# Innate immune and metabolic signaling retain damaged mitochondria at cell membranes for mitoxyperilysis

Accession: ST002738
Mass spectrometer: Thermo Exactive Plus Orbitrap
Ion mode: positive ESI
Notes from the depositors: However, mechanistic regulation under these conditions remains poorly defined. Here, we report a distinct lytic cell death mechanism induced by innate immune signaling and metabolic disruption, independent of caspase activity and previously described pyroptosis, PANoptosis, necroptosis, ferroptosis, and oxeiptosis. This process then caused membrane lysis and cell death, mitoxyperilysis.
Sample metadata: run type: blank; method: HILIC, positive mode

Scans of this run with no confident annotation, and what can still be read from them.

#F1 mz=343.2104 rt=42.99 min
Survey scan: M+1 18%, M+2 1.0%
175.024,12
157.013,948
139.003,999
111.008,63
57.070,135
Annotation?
Tentatively tributyl (Z)-prop-1-ene-1,2,3-tricarboxylate, CCCCOC(=O)C=C(CC(=O)OCCCC)C(=O)OCCCC or a related isomer (C18H30O6, [M+H]+). Likely class: Carboxylic acids and derivatives. Estimated probability 0.53.
Fragment ions: m/z 57.070 C4H9+; m/z 111.008 C5H3O3+; m/z 157.013 C6H5O5+

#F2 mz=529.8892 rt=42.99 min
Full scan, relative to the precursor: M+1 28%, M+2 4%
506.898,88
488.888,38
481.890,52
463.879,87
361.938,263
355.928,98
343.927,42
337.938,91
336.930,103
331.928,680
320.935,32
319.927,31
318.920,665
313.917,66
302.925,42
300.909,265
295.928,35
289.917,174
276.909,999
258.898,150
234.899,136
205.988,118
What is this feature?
Reads as inorganic or metal-containing ion. Estimated probability 0.80.

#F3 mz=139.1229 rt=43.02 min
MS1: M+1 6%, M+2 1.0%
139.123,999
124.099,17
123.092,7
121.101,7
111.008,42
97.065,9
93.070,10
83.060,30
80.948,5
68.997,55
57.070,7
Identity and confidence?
Tentative composition C8H15N2+.

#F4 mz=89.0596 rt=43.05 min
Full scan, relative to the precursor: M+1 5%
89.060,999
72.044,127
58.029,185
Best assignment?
The ion is C4H9O2+. Possibly formed in the source.

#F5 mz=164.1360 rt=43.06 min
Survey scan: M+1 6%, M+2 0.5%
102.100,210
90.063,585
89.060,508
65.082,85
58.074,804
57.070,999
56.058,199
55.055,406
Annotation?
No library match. No confident formula.

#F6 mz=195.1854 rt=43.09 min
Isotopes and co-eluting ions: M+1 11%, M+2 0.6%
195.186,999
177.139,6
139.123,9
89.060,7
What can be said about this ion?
Tentative composition C12H23N2+. A better scan would help confirm this.

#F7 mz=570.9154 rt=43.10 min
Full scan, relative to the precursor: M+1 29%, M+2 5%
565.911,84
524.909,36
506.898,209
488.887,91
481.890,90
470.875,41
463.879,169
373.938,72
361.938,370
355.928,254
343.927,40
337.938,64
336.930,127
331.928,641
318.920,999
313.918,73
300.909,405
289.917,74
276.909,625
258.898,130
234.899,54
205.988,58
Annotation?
Reads as inorganic or metal-containing ion. Estimated probability 0.80.

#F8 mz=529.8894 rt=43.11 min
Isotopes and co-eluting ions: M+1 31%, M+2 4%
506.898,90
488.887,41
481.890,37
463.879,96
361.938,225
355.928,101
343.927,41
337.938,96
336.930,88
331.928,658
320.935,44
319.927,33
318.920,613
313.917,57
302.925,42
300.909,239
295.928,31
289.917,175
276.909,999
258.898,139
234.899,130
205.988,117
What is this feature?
Reads as inorganic or metal-containing ion. Estimated probability 0.80.

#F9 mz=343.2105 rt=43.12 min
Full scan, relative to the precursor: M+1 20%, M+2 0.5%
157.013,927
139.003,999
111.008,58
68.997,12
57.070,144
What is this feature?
Tentatively tributyl (Z)-prop-1-ene-1,2,3-tricarboxylate, CCCCOC(=O)C=C(CC(=O)OCCCC)C(=O)OCCCC or a related isomer (C18H30O6, [M+H]+). Likely class: Carboxylic acids and derivatives. Estimated probability 0.53.
Fragment ions: m/z 57.070 C4H9+; m/z 111.008 C5H3O3+; m/z 157.013 C6H5O5+

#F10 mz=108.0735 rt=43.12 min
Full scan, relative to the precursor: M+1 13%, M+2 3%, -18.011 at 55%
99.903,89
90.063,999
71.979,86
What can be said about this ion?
Tentative composition C4H11O3+. What was isolated is the M+1 isotope of that ion.

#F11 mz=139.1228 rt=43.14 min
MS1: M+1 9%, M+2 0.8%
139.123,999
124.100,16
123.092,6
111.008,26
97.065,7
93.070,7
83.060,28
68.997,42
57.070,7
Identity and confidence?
Tentative composition C8H15N2+.

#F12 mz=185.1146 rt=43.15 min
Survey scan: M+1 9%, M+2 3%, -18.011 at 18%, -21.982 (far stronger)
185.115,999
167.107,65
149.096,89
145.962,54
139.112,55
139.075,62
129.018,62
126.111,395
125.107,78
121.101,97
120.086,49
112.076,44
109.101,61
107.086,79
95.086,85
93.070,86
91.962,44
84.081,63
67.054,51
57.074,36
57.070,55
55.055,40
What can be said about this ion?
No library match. No confident formula. Fragments with one fitting formula: 139.075 C8H11O2+, 125.107 C7H13N2+, 112.076 C6H10NO+, 57.070 C4H9+.

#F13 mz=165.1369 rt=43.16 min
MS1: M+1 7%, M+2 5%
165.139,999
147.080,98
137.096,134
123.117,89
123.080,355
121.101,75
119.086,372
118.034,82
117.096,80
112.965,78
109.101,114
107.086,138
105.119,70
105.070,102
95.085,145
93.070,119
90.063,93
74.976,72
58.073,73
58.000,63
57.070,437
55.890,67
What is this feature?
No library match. No confident formula. Fragments with one fitting formula: 123.117 C9H15+, 119.086 C9H11+, 109.101 C8H13+, 107.086 C8H11+, 105.070 C8H9+, 95.085 C7H11+, 93.070 C7H9+, 57.070 C4H9+.

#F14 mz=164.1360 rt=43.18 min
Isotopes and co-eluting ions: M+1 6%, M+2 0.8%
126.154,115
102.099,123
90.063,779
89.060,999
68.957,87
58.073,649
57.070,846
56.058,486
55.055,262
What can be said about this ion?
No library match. No confident formula.

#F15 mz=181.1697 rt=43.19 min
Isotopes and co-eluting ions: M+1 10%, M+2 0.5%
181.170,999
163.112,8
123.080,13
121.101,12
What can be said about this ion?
The ion is C11H21N2+. A better scan would help confirm this.

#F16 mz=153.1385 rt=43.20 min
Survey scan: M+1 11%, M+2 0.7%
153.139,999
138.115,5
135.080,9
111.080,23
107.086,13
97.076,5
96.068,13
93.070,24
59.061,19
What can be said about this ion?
Tentative composition C9H17N2+. Estimated probability 0.71.
Fragment ions: m/z 59.061 C2H7N2+; m/z 93.070 C7H9+; m/z 97.076 C5H9N2+; m/z 107.086 C8H11+; m/z 153.139 precursor

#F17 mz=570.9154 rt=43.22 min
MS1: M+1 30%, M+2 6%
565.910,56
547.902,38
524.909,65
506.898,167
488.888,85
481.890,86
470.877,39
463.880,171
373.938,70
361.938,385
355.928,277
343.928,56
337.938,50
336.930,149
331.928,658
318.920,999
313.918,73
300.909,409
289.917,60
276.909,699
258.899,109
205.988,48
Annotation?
Reads as inorganic or metal-containing ion. Estimated probability 0.80.

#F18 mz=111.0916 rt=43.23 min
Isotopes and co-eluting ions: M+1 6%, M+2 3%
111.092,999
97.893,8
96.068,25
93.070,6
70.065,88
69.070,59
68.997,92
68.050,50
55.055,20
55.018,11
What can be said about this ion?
The ion is C6H11N2+. Estimated probability 0.97.
Fragment ions: m/z 55.055 C4H7+; m/z 68.050 C4H6N+; m/z 69.070 C5H9+; m/z 70.065 C4H8N+; m/z 111.092 precursor

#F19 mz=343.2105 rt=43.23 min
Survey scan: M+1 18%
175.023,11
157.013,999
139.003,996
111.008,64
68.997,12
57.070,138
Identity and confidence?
Tentatively tributyl (Z)-prop-1-ene-1,2,3-tricarboxylate, CCCCOC(=O)C=C(CC(=O)OCCCC)C(=O)OCCCC or a related isomer (C18H30O6, [M+H]+). Likely class: Carboxylic acids and derivatives. Estimated probability 0.53.
Fragment ions: m/z 57.070 C4H9+; m/z 111.008 C5H3O3+; m/z 157.013 C6H5O5+

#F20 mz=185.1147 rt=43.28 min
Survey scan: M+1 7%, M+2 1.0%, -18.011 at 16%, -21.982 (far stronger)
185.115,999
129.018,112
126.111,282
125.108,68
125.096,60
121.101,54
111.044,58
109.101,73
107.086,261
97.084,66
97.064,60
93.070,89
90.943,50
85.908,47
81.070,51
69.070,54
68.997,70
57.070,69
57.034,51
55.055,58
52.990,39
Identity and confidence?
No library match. No confident formula. Fragments with one fitting formula: 125.108 C7H13N2+, 111.044 C6H7O2+, 57.070 C4H9+.

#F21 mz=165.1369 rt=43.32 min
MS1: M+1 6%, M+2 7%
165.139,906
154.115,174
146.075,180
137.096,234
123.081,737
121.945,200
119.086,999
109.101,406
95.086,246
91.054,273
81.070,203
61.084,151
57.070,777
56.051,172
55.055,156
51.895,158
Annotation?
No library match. No confident formula. Fragments with one fitting formula: 119.086 C9H11+, 109.101 C8H13+, 95.086 C7H11+, 91.054 C7H7+, 81.070 C6H9+, 57.070 C4H9+, 55.055 C4H7+. Often a marker: 91.054 (benzyl or tropylium); isomers are possible.

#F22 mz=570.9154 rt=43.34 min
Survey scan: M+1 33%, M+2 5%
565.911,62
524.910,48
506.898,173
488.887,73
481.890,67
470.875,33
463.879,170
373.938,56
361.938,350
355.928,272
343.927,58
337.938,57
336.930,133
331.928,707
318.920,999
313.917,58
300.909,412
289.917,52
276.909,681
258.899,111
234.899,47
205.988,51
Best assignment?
Reads as inorganic or metal-containing ion. Estimated probability 0.80.
